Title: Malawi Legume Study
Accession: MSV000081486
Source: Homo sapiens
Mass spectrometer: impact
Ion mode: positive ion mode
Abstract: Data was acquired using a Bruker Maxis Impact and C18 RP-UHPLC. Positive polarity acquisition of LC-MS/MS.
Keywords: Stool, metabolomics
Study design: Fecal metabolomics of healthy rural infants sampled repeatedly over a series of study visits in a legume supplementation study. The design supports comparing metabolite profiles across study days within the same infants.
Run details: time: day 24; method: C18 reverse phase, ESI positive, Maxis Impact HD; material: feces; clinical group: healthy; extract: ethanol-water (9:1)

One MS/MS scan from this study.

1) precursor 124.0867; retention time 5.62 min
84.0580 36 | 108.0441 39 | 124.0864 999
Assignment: Composition C6H10N3+; not identified further. This scan alone may not settle the call.
